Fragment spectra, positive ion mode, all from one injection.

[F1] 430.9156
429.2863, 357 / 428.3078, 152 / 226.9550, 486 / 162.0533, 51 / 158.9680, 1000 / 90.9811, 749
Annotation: Reads as salt cluster ion (C6H6O12Na7+). Estimated probability 0.84. RT = 646 s

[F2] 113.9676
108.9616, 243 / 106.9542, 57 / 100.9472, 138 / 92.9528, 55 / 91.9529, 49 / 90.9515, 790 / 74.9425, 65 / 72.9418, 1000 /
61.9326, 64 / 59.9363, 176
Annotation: Likely inorganic or metal-containing ion. Estimated probability 0.80. RT = 747 s

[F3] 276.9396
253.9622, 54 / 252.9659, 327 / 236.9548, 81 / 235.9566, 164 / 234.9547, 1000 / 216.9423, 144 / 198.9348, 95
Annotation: Likely inorganic or metal-containing ion. Estimated probability 0.80. RT = 287 s

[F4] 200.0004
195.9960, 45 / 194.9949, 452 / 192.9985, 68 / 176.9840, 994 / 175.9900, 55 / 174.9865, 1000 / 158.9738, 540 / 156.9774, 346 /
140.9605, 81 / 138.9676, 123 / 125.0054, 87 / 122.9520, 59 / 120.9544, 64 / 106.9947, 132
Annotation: Likely inorganic or metal-containing ion. Estimated probability 0.80. RT = 250 s

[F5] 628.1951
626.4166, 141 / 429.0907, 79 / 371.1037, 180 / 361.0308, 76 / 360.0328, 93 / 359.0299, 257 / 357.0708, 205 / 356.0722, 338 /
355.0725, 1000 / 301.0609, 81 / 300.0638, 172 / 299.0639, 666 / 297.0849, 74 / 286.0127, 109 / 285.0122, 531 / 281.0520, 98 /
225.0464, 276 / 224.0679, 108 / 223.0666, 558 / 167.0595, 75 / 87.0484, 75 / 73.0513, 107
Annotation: Likely siloxane background ion. Estimated probability 0.95. RT = 476 s

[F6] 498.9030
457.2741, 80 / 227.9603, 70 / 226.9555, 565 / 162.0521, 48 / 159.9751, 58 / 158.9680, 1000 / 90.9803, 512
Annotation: Likely inorganic or metal-containing ion. Estimated probability 0.80. RT = 704 s

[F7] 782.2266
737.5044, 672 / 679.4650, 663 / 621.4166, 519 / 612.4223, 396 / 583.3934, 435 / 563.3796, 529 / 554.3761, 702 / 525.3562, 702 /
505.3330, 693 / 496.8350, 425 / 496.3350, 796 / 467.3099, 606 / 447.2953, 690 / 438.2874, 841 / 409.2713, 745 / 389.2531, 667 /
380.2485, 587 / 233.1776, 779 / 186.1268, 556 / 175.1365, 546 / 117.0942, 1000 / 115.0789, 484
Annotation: Not annotated. RT = 568 s

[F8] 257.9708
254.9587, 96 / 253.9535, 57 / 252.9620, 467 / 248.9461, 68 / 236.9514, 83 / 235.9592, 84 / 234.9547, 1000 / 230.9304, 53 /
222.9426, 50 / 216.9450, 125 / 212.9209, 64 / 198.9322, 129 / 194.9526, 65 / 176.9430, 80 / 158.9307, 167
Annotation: Likely inorganic or metal-containing ion. Estimated probability 0.80. RT = 264 s

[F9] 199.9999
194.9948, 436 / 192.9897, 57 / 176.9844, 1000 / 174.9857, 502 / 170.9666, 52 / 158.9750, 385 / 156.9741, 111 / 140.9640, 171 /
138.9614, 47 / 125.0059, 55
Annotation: Likely inorganic or metal-containing ion. Estimated probability 0.80. RT = 293 s

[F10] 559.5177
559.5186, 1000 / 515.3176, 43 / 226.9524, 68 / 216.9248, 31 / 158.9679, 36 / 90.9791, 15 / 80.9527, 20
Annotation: Likely inorganic or metal-containing ion. Estimated probability 0.80. RT = 663 s

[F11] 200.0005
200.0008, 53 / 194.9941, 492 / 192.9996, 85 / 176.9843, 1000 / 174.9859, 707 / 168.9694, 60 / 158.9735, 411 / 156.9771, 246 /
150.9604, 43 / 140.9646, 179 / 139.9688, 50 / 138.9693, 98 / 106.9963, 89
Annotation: Likely inorganic or metal-containing ion. Estimated probability 0.80. RT = 263 s

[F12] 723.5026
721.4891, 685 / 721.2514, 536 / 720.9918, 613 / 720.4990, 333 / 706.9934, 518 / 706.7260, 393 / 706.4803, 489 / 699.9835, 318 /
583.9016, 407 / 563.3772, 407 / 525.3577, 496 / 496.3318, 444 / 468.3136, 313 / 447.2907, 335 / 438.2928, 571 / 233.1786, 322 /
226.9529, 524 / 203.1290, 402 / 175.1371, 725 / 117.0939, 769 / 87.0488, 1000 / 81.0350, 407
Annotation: Neutral losses: NH3 to 706.4803. RT = 672 s

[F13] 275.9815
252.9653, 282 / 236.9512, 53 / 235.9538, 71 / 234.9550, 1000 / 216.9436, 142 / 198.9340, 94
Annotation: Likely inorganic or metal-containing ion. Estimated probability 0.80. RT = 253 s

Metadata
Acquired on: impact
Method: LC-MS C18 positive ESI, maXis Impact
Run type: blank
